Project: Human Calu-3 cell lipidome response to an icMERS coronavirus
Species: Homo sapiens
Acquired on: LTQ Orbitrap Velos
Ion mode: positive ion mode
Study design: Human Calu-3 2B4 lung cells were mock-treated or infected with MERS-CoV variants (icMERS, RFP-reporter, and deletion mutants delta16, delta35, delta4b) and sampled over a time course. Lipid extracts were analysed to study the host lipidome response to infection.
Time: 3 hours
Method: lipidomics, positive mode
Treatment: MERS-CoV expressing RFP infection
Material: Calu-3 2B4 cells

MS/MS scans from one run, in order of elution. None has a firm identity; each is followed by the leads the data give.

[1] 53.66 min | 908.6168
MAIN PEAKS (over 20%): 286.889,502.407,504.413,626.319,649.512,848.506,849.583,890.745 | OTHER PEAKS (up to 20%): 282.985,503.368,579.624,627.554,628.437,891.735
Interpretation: Ion formula probably C47H91NO13P+.

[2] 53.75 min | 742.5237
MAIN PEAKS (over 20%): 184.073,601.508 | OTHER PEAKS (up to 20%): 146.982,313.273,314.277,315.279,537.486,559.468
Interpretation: Ion formula probably C41H75NO8P+. The selected precursor is its M+2 isotope peak.

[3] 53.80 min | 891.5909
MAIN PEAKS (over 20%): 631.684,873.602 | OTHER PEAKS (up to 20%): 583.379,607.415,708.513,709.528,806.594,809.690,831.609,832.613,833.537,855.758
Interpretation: Ion formula probably C47H88O13P+. Another ion of the same compound would help confirm this. Some main peaks are unassigned, so the spectrum may be mixed.

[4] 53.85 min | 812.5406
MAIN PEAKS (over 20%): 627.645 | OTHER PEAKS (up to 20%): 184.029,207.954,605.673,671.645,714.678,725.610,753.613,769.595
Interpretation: The ion is C44H79NO10P+. A better scan would help confirm this. Some main peaks are unassigned, so the spectrum may be mixed.

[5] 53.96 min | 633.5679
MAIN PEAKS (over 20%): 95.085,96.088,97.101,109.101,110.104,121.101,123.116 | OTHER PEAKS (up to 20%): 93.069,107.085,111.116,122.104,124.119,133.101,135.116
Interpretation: Ion formula probably C41H75O4+.

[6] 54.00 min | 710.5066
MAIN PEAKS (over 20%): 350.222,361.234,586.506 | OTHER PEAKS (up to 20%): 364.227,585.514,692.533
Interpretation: The ion is C40H73NO7P+. Likely class: Glycerophospholipids. A better scan would help confirm this.
Peak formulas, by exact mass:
  364.227 C24H30NO2+

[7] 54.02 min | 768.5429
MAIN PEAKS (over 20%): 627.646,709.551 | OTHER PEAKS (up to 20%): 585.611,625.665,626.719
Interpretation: Ion formula probably C41H80NNaO8P+. Likely class: Glycerophospholipids. A better scan would help confirm this.
Peak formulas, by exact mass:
  709.551 C40H79NaO6P+ loss of CHNO2

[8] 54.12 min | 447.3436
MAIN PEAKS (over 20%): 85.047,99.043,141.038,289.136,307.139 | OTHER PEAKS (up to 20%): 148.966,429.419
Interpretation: Ion formula probably C28H47O4+. Some main peaks are unassigned, so the spectrum may be mixed.

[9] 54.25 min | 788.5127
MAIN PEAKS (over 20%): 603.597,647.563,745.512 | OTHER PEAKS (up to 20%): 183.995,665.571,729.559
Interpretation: Ion formula probably C43H76NNaO8P+. A better scan would help confirm this.

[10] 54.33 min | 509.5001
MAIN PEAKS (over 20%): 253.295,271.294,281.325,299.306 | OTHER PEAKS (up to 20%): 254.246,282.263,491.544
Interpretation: The ion is C32H65N2O2+. A better scan would help confirm this. Some main peaks are unassigned, so the spectrum may be mixed.

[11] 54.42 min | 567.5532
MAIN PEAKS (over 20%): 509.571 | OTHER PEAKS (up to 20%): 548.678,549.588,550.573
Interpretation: Reads as inorganic or metal-containing ion.

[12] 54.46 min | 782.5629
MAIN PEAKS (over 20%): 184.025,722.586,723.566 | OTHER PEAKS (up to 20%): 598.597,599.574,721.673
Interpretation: Ion formula probably C44H81NO8P+. A better scan would help confirm this.

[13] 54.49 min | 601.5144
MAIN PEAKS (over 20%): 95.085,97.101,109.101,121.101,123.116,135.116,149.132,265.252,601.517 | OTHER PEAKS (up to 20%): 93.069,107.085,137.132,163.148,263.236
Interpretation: Ion C39H69O4+, likely [M+H-H2O]+ of C39H70O5; structure open.
Peak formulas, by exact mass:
  93.069 C7H9+
  95.085 C7H11+
  97.101 C7H13+
  107.085 C8H11+
  109.101 C8H13+
  121.101 C9H13+
  123.116 C9H15+
  135.116 C10H15+
  137.132 C10H17+
  149.132 C11H17+
  163.148 C12H19+
  263.236 C18H31O+
  265.252 C18H33O+
  601.517 precursor

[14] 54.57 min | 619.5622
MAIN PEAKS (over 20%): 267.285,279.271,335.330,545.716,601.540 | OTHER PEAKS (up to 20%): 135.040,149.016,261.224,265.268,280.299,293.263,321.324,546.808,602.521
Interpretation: The ion is C40H75O4+. A better scan would help confirm this.

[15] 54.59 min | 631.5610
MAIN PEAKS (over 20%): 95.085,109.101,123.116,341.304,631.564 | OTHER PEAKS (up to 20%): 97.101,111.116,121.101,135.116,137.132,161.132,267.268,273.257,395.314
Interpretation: Ion C41H75O4+, likely [M+H-H2O]+ of C41H76O5; structure open. Likely class: Glycerolipids.
Peak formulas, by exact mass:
  95.085 C7H11+
  97.101 C7H13+
  109.101 C8H13+
  111.116 C8H15+
  121.101 C9H13+
  123.116 C9H15+
  135.116 C10H15+
  137.132 C10H17+
  161.132 C12H17+
  267.268 C18H35O+
  273.257 C20H33+
  341.304 C21H41O3+
  395.314 C24H43O4+
  631.564 precursor

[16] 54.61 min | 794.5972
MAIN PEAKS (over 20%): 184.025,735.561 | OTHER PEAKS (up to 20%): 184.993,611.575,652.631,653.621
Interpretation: Ion formula probably C46H85NO7P+. A better scan would help confirm this.

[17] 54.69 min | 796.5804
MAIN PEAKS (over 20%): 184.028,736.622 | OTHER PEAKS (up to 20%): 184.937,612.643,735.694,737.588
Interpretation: Ion formula probably C45H83NO8P+. A better scan would help confirm this.
Peak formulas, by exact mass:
  184.028 C8H9O3P+•
  612.643 C43H82N+

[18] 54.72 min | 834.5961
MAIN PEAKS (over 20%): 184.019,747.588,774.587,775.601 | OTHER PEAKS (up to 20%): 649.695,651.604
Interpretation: Ion formula probably C48H85NO8P+. A better scan would help confirm this. Some main peaks are unassigned, so the spectrum may be mixed.

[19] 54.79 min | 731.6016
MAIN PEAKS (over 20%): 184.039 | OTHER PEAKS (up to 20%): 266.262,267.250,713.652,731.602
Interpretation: Ion formula probably C41H84N2O6P+. A better scan would help confirm this.

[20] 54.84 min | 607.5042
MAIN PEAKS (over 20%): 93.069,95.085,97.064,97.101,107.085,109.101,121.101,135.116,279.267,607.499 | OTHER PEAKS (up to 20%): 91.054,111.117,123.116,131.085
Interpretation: Ion formula probably C41H67O3+.
Peak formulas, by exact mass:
  91.054 C7H7+
  93.069 C7H9+
  95.085 C7H11+
  97.064 C6H9O+
  97.101 C7H13+
  107.085 C8H11+
  109.101 C8H13+
  111.117 C8H15+
  121.101 C9H13+
  123.116 C9H15+
  131.085 C10H11+
  135.116 C10H15+
  279.267 C19H35O+

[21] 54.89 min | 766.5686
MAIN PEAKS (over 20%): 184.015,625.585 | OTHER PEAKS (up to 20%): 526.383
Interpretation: Ion formula probably C44H81NO7P+. Likely class: Glycerophospholipids.
Peak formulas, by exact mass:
  184.015 C7H7NO3P+
  526.383 C26H57NO7P+

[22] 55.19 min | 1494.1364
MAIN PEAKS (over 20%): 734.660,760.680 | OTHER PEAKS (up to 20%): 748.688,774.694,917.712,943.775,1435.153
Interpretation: Ion formula probably C80H164N2NaO16P2+. Another ion of the same compound would help confirm this. Some main peaks are unassigned, so the spectrum may be mixed.

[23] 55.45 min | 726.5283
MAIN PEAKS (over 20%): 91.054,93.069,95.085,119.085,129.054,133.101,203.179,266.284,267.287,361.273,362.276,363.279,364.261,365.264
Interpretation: Ion formula probably C41H75NO7P+. The selected precursor is its M+2 isotope peak.

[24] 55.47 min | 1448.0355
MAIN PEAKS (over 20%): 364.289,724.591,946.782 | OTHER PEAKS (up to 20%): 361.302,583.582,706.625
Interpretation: Ion formula probably C82H149N2O14P2+. Another ion of the same compound would help confirm this. Some main peaks are unassigned, so the spectrum may be mixed.

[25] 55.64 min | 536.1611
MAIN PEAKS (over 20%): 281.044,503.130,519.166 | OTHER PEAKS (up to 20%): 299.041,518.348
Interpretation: Reads as siloxane background ion. A better scan would help confirm this.

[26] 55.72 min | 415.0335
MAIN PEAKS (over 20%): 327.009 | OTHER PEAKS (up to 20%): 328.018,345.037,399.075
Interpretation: Reads as inorganic or metal-containing ion. A better scan would help confirm this.

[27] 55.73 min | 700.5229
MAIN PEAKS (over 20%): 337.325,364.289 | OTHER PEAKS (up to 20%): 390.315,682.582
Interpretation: The ion is C39H75NO7P+. Likely class: Glycerophospholipids. A better scan would help confirm this.

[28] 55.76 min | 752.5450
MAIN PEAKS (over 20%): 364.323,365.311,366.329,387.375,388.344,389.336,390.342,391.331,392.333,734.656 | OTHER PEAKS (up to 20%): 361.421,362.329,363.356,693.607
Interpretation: Ion formula probably C43H77NO7P+. The selected precursor is its M+2 isotope peak.

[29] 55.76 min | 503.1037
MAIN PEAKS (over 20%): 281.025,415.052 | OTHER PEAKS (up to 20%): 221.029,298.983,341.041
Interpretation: Reads as siloxane background ion. A better scan would help confirm this.
